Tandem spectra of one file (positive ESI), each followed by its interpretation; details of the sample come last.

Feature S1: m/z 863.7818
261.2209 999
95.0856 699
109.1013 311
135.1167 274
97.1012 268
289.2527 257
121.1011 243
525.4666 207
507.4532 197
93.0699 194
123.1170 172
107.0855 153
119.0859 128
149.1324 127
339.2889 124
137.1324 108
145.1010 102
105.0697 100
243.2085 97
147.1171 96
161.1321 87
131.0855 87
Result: By mass alone: 161.1321 C12H17+, 149.1324 C11H17+, 147.1171 C11H15+, 145.1010 C11H13+, 137.1324 C10H17+, 135.1167 C10H15+, 131.0855 C10H11+, 123.1170 C9H15+, 121.1011 C9H13+, 119.0859 C9H11+, 109.1013 C8H13+, 107.0855 C8H11+, 105.0697 C8H9+, 97.1012 C7H13+, 95.0856 C7H11+, 93.0699 C7H9+. Observed at 69.9 min.

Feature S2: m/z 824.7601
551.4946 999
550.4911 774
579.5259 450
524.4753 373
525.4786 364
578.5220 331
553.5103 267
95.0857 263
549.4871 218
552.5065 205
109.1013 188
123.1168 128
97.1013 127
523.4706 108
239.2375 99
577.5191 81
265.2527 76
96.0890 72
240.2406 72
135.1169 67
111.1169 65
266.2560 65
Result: By mass alone: 135.1169 C10H15+, 123.1168 C9H15+, 111.1169 C8H15+, 109.1013 C8H13+, 97.1013 C7H13+, 95.0857 C7H11+. Observed at 69.9 min.

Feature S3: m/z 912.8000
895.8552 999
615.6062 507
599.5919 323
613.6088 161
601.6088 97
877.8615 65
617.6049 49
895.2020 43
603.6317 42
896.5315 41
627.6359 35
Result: Ion formula probably C58H106NO6+. Much of the strong signal is not assigned to this ion. Observed at 69.9 min.

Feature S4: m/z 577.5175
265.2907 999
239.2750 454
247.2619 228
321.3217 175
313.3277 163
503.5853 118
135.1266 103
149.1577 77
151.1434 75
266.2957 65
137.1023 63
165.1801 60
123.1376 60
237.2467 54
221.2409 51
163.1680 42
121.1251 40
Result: Ion formula C37H69O4+; adduct and structure open. A better scan would help confirm this. Observed at 70.0 min.

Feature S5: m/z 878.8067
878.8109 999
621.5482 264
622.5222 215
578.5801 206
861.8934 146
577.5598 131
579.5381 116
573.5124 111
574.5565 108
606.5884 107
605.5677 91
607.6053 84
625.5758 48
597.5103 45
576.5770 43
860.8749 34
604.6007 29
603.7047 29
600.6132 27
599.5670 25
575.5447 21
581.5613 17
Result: Ion formula probably C55H106NO6+. The selected precursor is its M+2 isotope peak. Observed at 70.0 min.

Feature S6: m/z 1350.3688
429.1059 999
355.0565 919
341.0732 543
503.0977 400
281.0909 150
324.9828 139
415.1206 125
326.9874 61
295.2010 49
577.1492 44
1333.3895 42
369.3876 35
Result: Reads as siloxane background ion. A better scan would help confirm this. Estimated probability 0.93. Observed at 70.1 min.

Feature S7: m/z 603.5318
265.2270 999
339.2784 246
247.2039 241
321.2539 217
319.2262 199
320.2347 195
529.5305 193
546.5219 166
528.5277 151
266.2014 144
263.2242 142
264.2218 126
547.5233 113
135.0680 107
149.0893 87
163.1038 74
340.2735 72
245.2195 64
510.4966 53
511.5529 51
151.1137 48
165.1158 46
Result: Ion formula C39H71O4+; adduct and structure open. A better scan would help confirm this. Observed at 70.2 min.

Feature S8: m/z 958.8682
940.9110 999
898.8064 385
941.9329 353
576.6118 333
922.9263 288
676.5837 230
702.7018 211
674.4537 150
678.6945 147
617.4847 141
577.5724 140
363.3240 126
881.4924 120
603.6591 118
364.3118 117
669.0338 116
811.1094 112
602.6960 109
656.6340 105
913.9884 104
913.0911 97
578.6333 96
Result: Ion formula probably C61H114NO6+. The selected precursor is its M+2 isotope peak. Observed at 70.2 min.

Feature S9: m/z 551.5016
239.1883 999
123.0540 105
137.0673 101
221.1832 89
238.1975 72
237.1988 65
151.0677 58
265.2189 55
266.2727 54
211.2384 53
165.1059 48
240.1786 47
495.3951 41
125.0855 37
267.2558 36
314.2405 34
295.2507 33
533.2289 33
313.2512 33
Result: Ion formula C35H67O4+; adduct and structure open. A better scan would help confirm this. Observed at 70.3 min.

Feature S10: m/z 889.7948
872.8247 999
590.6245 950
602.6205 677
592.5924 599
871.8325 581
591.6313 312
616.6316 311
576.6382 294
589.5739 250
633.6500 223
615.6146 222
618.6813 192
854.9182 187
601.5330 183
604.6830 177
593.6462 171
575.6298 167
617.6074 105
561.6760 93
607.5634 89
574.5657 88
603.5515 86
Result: Ion formula C55H105N2O6+; adduct and structure open. Another ion of the same compound would help confirm this. Observed at 70.3 min.

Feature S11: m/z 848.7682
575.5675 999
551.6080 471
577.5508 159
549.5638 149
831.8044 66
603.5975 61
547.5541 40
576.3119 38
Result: Ion formula probably C53H102NO6+. Observed at 70.4 min.

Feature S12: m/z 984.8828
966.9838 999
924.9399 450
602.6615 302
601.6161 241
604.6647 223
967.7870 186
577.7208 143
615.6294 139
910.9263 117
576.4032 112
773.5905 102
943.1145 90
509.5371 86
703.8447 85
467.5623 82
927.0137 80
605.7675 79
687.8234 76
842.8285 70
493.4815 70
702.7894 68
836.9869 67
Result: Ion formula probably C63H116NO6+. The selected precursor is its M+2 isotope peak. Observed at 70.4 min.

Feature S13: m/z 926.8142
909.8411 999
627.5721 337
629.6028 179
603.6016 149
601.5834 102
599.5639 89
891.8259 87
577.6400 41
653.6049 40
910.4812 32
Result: Ion formula C59H108NO6+; adduct and structure open. A better scan would help confirm this. Much of the strong signal is not assigned to this ion. Observed at 70.5 min.

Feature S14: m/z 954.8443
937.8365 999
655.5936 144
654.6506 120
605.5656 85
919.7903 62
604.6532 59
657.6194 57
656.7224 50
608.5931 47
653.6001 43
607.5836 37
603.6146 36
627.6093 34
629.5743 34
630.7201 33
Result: Ion formula probably C61H112NO6+. Observed at 70.5 min.

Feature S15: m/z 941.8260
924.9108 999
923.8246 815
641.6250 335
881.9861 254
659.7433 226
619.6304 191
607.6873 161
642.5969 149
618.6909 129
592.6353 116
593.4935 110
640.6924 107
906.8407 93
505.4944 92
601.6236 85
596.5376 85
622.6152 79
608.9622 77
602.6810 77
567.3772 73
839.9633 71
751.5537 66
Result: Ion formula probably C59H109N2O6+. Another ion of the same compound would help confirm this. Observed at 70.6 min.

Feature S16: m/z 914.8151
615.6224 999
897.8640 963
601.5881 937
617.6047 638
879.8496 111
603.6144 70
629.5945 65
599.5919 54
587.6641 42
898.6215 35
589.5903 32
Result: Ion formula probably C58H108NO6+. Much of the strong signal is not assigned to this ion. Observed at 70.6 min.

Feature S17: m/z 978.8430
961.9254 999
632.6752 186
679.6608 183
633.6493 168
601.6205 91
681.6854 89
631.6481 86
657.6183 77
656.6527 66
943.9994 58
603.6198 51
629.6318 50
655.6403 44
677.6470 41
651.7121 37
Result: Ion formula C63H112NO6+; adduct and structure open. A better scan would help confirm this. Much of the strong signal is not assigned to this ion. Observed at 70.6 min.

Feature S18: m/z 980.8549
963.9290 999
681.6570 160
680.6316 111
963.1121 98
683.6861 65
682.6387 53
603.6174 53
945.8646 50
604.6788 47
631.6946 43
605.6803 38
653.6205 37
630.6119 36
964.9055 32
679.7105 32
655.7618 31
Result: Ion formula probably C63H112NO6+. The selected precursor is its M+2 isotope peak. Observed at 70.7 min.

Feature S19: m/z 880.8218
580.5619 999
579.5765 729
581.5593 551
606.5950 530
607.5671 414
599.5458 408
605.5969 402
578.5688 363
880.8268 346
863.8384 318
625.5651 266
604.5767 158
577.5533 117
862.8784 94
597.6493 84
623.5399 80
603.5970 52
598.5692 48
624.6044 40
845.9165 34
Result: Ion formula probably C55H108NO6+. The selected precursor is its M+2 isotope peak. Observed at 70.8 min.

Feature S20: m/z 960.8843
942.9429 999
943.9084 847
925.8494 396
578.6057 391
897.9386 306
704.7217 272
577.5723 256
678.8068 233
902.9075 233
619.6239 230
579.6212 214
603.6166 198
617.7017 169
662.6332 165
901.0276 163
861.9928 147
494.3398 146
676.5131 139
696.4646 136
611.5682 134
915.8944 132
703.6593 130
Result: Ion formula probably C61H116NO6+. The selected precursor is its M+2 isotope peak. Observed at 70.9 min.

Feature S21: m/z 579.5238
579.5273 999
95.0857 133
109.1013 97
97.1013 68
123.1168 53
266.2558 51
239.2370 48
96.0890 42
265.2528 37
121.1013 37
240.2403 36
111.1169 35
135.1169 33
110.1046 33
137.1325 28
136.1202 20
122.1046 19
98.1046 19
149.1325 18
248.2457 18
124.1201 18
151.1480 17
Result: By mass alone: 151.1480 C11H19+, 149.1325 C11H17+, 137.1325 C10H17+, 135.1169 C10H15+, 123.1168 C9H15+, 121.1013 C9H13+, 111.1169 C8H15+, 109.1013 C8H13+, 97.1013 C7H13+, 95.0857 C7H11+. Candidate ion formulas, none certain: C39H67N2O+ 0.30. Observed at 70.9 min.

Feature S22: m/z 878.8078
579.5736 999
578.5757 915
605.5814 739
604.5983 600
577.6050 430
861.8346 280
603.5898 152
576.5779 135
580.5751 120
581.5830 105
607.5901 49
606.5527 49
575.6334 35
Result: Ion formula probably C55H106NO6+. The selected precursor is its M+2 isotope peak. Observed at 71.0 min.

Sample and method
Source: Mus musculus
Instrument: LTQ Orbitrap Velos Pro
Time: 1 days
Treatment: mock inoculation (PBS)
Method: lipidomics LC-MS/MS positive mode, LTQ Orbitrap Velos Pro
Material: lung
Title: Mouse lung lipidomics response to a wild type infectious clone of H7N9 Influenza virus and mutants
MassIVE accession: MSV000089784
